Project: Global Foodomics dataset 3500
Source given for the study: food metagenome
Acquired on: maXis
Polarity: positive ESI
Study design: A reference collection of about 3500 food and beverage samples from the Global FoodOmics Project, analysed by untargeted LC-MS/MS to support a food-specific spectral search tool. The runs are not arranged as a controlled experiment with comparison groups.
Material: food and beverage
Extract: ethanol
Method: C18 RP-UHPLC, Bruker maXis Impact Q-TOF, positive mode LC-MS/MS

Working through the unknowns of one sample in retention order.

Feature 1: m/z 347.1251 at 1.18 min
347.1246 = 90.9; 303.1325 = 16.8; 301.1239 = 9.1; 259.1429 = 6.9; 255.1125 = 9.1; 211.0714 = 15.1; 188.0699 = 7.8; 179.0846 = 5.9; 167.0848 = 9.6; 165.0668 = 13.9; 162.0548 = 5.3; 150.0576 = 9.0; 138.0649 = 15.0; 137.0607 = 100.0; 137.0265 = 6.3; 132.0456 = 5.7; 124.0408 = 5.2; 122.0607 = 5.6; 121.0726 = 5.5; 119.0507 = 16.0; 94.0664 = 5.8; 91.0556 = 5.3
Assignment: Likely Miraxanthin V, O=C(O)C1=CC(=CC=NCCc2ccc(O)c(O)c2)CC(C(=O)O)N1 (C17H18N2O6, [M+H]+). Class: Carboxylic acids and derivatives. Estimated probability 0.76.
Candidates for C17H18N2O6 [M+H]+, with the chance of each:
Miraxanthin V, O=C(O)C1=CC(=CC=NCCc2ccc(O)c(O)c2)CC(C(=O)O)N1 (76%)
none of these (24%)
Assigned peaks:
91.0556 C7H7+ benzyl/tropylium
94.0664 C6H8N+
119.0507 C8H7O+
122.0607 C7H8NO+
124.0408 C6H6NO2+
132.0456 C8H6NO+
137.0607 C8H9O2+ from *CCc1ccc(O)c(O)c1
150.0576 C8H8NO2+
162.0548 C9H8NO2+
165.0668 C8H9N2O2+
179.0846 C9H11N2O2+
211.0714 C9H11N2O4+ from *N=CC=C1C=C(C(=O)O)NC(C(=O)O)C1
301.1239 C16H17N2O4+
347.1246 C17H19N2O6+ precursor

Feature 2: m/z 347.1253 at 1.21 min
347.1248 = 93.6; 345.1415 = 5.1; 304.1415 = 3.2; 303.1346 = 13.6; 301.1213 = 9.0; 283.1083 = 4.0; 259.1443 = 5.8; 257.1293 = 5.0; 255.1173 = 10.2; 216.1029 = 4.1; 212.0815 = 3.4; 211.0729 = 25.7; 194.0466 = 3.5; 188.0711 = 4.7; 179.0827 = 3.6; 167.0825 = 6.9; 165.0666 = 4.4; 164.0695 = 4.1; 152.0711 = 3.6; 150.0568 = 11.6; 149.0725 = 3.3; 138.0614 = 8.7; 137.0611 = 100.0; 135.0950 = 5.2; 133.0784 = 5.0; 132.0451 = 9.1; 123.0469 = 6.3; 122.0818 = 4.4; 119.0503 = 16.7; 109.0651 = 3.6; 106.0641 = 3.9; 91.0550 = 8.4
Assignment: Likely Miraxanthin V, O=C(O)C1=CC(=CC=NCCc2ccc(O)c(O)c2)CC(C(=O)O)N1 (C17H18N2O6, [M+H]+). Class: Carboxylic acids and derivatives. Estimated probability 0.76.
Candidates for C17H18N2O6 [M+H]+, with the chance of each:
Miraxanthin V, O=C(O)C1=CC(=CC=NCCc2ccc(O)c(O)c2)CC(C(=O)O)N1 (76%)
none of these (24%)
Assigned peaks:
91.0550 C7H7+ benzyl/tropylium
119.0503 C8H7O+
122.0818 C4H12NO3+
123.0469 C7H7O2+ from *Cc1ccc(O)c(O)c1
132.0451 C8H6NO+
133.0784 C8H9N2+
137.0611 C8H9O2+ from *CCc1ccc(O)c(O)c1
150.0568 C8H8NO2+
165.0666 C8H9N2O2+
167.0825 C8H11N2O2+
188.0711 C11H10NO2+
211.0729 C9H11N2O4+ from *N=CC=C1C=C(C(=O)O)NC(C(=O)O)C1
216.1029 C13H14NO2+
255.1173 C15H15N2O2+
257.1293 C15H17N2O2+
259.1443 C15H19N2O2+
283.1083 C16H15N2O3+
301.1213 C16H17N2O4+
303.1346 C16H19N2O4+
347.1248 C17H19N2O6+ precursor

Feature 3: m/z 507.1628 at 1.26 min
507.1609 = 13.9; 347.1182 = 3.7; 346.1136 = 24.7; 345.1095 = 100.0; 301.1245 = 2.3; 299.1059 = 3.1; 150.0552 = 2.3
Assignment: Ion C23H27N2O11+, likely [M+H]+ of C23H26N2O11; structure open. Estimated probability 0.82.
Candidates, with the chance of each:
2-Decarboxybetanin, O=C(O)C1=CC(=CC=[N+]2CCc3cc(OC4OC(CO)C(O)C(O)C4O)c(O)cc32)CC(C(=O)O)N1 as [M]+ (9%)
O=C(O)C1CC(C=CN2c3cc(O)c(OC4OC(CO)C(O)C(O)C4O)cc3CC2C(=O)O)=CC=N1 as [M+H]+ (7%)
none of these (84%)
Assigned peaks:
345.1095 C17H17N2O6+
507.1609 C23H27N2O11+ precursor

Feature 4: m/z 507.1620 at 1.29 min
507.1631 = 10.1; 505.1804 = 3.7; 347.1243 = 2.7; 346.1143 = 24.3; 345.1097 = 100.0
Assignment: Ion C23H27N2O11+, likely [M+H]+ of C23H26N2O11; structure open. Estimated probability 0.82.
Candidates, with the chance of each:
2-Decarboxybetanin, O=C(O)C1=CC(=CC=[N+]2CCc3cc(OC4OC(CO)C(O)C(O)C4O)c(O)cc32)CC(C(=O)O)N1 as [M]+ (9%)
O=C(O)C1CC(C=CN2c3cc(O)c(OC4OC(CO)C(O)C(O)C4O)cc3CC2C(=O)O)=CC=N1 as [M+H]+ (7%)
none of these (84%)
Assigned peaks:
345.1097 C17H17N2O6+
507.1631 C23H27N2O11+ precursor

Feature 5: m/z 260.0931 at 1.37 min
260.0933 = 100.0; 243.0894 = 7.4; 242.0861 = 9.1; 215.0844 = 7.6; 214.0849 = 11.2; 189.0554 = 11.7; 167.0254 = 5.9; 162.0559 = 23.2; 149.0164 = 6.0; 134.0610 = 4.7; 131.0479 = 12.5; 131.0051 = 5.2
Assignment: Ion formula probably C14H14NO4+. A better scan would help confirm this.

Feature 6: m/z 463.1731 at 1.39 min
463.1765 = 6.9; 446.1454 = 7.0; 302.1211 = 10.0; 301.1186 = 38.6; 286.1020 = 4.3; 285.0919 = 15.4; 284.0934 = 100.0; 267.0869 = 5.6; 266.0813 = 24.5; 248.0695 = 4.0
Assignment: Ranked ion formulas (unconfirmed): C22H27N2O9+ (100% of fragment height). The first would be C22H26N2O9 as [M+H]+. Under C22H27N2O9+: assigned ions: 446.1454 C22H24NO9+, 301.1186 C16H17N2O4+, 284.0934 C16H14NO4+, 266.0813 C16H12NO3+. Losses from the precursor: C6H10O5 to 301.1186.

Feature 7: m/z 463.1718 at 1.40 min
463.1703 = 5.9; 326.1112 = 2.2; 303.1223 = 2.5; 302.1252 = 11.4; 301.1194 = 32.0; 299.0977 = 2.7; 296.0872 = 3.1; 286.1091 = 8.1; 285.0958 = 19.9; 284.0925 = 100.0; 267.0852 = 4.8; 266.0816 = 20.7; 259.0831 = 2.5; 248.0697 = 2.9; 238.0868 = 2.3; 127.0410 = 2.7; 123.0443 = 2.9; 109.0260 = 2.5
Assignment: Ranked ion formulas (unconfirmed): C22H27N2O9+ (100% of fragment height). Losses from the precursor: C6H10O5 to 301.1194.

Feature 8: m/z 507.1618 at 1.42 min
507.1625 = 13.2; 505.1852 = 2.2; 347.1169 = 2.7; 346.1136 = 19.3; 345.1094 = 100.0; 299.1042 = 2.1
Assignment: Ion C23H27N2O11+, likely [M+H]+ of C23H26N2O11; structure open. Estimated probability 0.82.
Candidates, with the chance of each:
2-Decarboxybetanin, O=C(O)C1=CC(=CC=[N+]2CCc3cc(OC4OC(CO)C(O)C(O)C4O)c(O)cc32)CC(C(=O)O)N1 as [M]+ (9%)
O=C(O)C1CC(C=CN2c3cc(O)c(OC4OC(CO)C(O)C(O)C4O)cc3CC2C(=O)O)=CC=N1 as [M+H]+ (7%)
none of these (84%)
Assigned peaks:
345.1094 C17H17N2O6+
507.1625 C23H27N2O11+ precursor

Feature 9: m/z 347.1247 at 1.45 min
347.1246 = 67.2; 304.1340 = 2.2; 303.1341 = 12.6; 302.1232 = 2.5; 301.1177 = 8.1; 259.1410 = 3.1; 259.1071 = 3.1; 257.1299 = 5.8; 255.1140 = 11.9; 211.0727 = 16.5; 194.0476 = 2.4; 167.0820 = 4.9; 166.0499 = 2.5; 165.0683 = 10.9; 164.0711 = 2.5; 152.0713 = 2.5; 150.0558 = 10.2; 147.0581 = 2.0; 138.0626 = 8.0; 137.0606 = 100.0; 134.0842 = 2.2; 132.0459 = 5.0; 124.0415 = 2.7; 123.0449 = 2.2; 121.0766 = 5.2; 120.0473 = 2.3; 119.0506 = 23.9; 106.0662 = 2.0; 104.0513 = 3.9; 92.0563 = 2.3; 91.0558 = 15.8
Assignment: Likely Miraxanthin V, O=C(O)C1=CC(=CC=NCCc2ccc(O)c(O)c2)CC(C(=O)O)N1 (C17H18N2O6, [M+H]+). Class: Carboxylic acids and derivatives. Estimated probability 0.76.
Candidates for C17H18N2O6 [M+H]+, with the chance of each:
Miraxanthin V, O=C(O)C1=CC(=CC=NCCc2ccc(O)c(O)c2)CC(C(=O)O)N1 (76%)
none of these (24%)
Assigned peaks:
91.0558 C7H7+ benzyl/tropylium
119.0506 C8H7O+
121.0766 C7H9N2+
132.0459 C8H6NO+
137.0606 C8H9O2+ from *CCc1ccc(O)c(O)c1
150.0558 C8H8NO2+
165.0683 C8H9N2O2+
167.0820 C8H11N2O2+
211.0727 C9H11N2O4+ from *N=CC=C1C=C(C(=O)O)NC(C(=O)O)C1
255.1140 C15H15N2O2+
257.1299 C15H17N2O2+
301.1177 C16H17N2O4+
303.1341 C16H19N2O4+
347.1246 C17H19N2O6+ precursor

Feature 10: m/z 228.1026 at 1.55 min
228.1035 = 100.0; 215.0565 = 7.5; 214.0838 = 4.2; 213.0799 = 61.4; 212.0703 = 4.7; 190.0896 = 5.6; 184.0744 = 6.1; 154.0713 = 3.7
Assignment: Ion C14H14NO2+, likely [M+H]+ of C14H13NO2; structure open. Estimated probability 0.75.
Assigned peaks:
190.0896 C11H12NO2+
212.0703 C13H10NO2+
228.1035 C14H14NO2+ precursor

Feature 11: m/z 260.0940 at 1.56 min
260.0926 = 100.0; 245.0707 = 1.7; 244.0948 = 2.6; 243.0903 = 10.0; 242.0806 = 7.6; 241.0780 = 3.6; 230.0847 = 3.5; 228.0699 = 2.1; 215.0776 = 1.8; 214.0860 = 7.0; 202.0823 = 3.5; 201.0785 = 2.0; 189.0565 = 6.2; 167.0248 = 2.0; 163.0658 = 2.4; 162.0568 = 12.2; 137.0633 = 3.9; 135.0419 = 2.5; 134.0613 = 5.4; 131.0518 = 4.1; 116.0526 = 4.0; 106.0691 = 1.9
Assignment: [M+H]+ of C14H13NO4; best candidate, uncertain: OCc1ccc(C2=NCCc3cc(O)c(O)cc32)o1. Estimated probability 0.55.
Candidates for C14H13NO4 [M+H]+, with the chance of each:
OCc1ccc(C2=NCCc3cc(O)c(O)cc32)o1 (55%)
none of these (45%)
Assigned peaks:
131.0518 C9H7O+
134.0613 C8H8NO+
162.0568 C9H8NO2+
189.0565 C11H9O3+
214.0860 C13H12NO2+
228.0699 C13H10NO3+
230.0847 C13H12NO3+
242.0806 C14H12NO3+
260.0926 C14H14NO4+ precursor

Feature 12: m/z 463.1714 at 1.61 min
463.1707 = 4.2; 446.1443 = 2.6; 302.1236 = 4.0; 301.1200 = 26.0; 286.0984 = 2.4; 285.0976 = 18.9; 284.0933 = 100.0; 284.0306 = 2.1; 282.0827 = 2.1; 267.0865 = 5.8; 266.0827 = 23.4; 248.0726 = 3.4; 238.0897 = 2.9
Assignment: Ranked ion formulas (unconfirmed): C26H27N2O4S+ (100% of fragment height); C22H27N2O9+ (100% of fragment height); C17H27N4O11+ (100% of fragment height). Losses from the precursor: C6H10O5 to 301.1200.

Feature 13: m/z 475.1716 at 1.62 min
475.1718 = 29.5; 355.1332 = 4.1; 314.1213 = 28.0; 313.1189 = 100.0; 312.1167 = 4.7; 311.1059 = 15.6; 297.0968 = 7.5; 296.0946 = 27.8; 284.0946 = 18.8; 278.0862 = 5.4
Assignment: Ranked ion formulas (unconfirmed): C23H27N2O9+ (100% of fragment height). Losses from the precursor: C6H10O5 to 313.1189.

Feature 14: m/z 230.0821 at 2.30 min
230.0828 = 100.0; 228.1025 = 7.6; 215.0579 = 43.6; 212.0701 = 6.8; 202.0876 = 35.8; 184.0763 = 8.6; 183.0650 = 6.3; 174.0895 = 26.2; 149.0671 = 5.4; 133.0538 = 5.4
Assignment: Ion C13H12NO3+, likely [M+H]+ of C13H11NO3; structure open. Estimated probability 0.81.
Assigned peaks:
184.0763 C12H10NO+
202.0876 C12H12NO2+
212.0701 C13H10NO2+
230.0828 C13H12NO3+ precursor

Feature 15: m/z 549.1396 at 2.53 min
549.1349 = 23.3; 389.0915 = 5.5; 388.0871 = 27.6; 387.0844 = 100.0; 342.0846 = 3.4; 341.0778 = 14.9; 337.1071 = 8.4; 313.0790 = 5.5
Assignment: Ion C24H25N2O13+, likely [M+H]+ of C24H24N2O13; structure open. Estimated probability 0.81.
Candidates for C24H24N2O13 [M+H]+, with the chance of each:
Neobetanin, O=C(O)c1cc(C=CN2c3cc(O)c(OC4OC(CO)C(O)C(O)C4O)cc3CC2C(=O)O)cc(C(=O)O)n1 (42%)
none of these (58%)
Assigned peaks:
313.0790 C10H17O11+
387.0844 C18H15N2O8+
549.1349 C24H25N2O13+ precursor

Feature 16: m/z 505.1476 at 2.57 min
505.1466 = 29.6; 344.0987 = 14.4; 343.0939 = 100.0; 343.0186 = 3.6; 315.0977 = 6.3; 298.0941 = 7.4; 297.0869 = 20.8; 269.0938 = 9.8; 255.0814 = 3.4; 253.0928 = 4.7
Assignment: Ion C23H25N2O11+, likely [M+H]+ of C23H24N2O11; structure open. Estimated probability 0.83.
Candidates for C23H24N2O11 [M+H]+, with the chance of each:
O=C(O)c1cc(C=CN2CCc3cc(OC4OC(CO)C(O)C(O)C4O)c(O)cc32)cc(C(=O)O)n1 (11%)
O=C(O)c1cc(C=CN2c3cc(O)c(OC4OC(CO)C(O)C(O)C4O)cc3CC2C(=O)O)ccn1 (10%)
none of these (79%)
Assigned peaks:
253.0928 C9H17O8+
269.0938 C15H13N2O3+
298.0941 C13H16NO7+
343.0939 C17H15N2O6+
505.1466 C23H25N2O11+ precursor
